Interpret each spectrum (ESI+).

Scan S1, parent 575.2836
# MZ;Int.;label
120.0812;399;C8H10N+
129.1012;131;
216.0994;111;C8H14N3O4+
217.1343;275;C13H17N2O+
226.1214;124;
245.1299;424;C14H17N2O2+
280.1006;147;
302.1488;165;
318.1671;179;
318.6649;83;
331.1628;467;
428.2166;375;
429.2154;120;C22H29N4O5+
575.2855;999;C27H39N6O8+ (precursor)
What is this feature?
[M+H]+ of C27H38N6O8; probably NC(=O)CCC(NC(=O)C1CCCN1C(=O)C1CCCN1C(=O)C(N)Cc1ccccc1)C(=O)NC(CO)C(=O)O or a near isomer. Likely class: Polypeptides. Observed at 101 s.
Chance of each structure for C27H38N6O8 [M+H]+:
- NC(=O)CCC(NC(=O)C1CCCN1C(=O)C1CCCN1C(=O)C(N)Cc1ccccc1)C(=O)NC(CO)C(=O)O (0.73)
- other (0.27)

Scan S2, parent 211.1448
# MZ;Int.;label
79.0530;69;C6H7+
86.0918;140;
105.0709;395;C8H9+
116.0726;77;
127.0877;51;C6H11N2O+ (C5H8O lost)
130.0589;63;
138.1295;43;C9H16N+ (C2H3NO2 lost)
143.9956;40;
154.0698;102;
155.1571;121;
183.1495;115;C10H19N2O+ (CO lost)
192.1055;47;
197.1360;42;
211.1463;999;C11H19N2O2+ (precursor)
Identity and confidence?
Tentative composition C11H19N2O2+. Observed at 104 s.
Chance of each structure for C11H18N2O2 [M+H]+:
- Cyclo(proline-leucine), CC(C)CC1NC(=O)C2CCCN2C1=O (0.10)
- other (0.90)

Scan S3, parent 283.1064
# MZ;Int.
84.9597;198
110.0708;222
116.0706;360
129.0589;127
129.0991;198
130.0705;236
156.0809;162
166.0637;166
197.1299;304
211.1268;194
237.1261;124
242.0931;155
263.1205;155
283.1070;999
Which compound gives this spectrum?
The ion is C14H16N2NaO3+. This ion alone may not settle the call. Observed at 100 s.

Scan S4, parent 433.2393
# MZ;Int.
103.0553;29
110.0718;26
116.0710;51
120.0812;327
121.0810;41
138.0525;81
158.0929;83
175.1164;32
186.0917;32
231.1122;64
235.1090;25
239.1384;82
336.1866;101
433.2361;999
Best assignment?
Small ions: 120.0812 C8H10N+, 116.0710 C5H10NO2+. Commonly read as 120.0812 (phenylalanine immonium), though other structures fit. Observed at 101 s.

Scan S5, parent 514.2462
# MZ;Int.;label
116.0720;17;C5H10NO2+
120.0815;19;C8H10N+
129.1012;18;
140.0811;26;C6H10N3O+
158.0937;25;C6H12N3O2+
167.0819;116;C8H11N2O2+
175.1195;35;C6H15N4O2+
228.1160;19;C10H18N3OS+
255.1463;130;
256.1508;20;
261.1197;19;
286.1767;22;
317.1000;31;
514.2456;999;C21H36N7O6S+ (precursor)
Identity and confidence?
Likely formula C21H35N7O6S ([M+H]+, ion C21H36N7O6S+). A better scan would help confirm this. Observed at 101 s.

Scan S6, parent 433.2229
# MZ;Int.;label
84.0439;24;C4H6NO+
86.0968;36;C5H12N+
110.0714;28;C5H8N3+
112.0881;28;C5H10N3+
116.0710;61;C5H10NO2+
120.0806;288;C8H10N+
121.0827;40;
129.1012;30;
158.0933;90;C6H12N3O2+
175.1195;54;C6H15N4O2+
186.0945;28;
231.1125;71;C13H15N2O2+
336.1879;26;
433.2245;999;C20H29N6O5+ (precursor)
Which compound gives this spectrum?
Tentative composition C20H29N6O5+. A better scan would help confirm this. Observed at 104 s.
Chance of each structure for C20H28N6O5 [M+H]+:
- PyroGlu-Phe-Arg, NC(N)=NCCCC(NC(=O)C(Cc1ccccc1)NC(=O)C1CCC(=O)N1)C(=O)O (0.24)
- other (0.76)

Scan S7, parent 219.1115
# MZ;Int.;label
105.0710;116;C8H9+
121.0744;293;
122.0657;90;
122.0862;87;
128.1073;84;
151.0812;100;
163.1230;999;C10H15N2+ (C2O2 lost)
173.1252;93;
176.1205;171;
177.0515;84;
201.0113;106;
201.1443;93;
205.1462;200;
219.1127;148;C12H15N2O2+ (precursor)
What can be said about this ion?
Likely formula C12H14N2O2 ([M+H]+, ion C12H15N2O2+). A better scan would help confirm this. Observed at 98 s.

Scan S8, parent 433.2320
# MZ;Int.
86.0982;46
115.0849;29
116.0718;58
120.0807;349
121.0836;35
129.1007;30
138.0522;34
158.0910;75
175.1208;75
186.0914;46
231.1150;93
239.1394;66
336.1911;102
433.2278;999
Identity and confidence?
Small ions: 116.0718 C5H10NO2+, 86.0982 C5H12N+. Observed at 102 s.

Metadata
Organism listed for the study: Escherichia coli
Mass spectrometer: maXis 4G
Medium: tryptic soy broth
Material: culture supernatant
Extract: solid-phase extraction, methanol eluate
Data set: AMG Bloom Attack
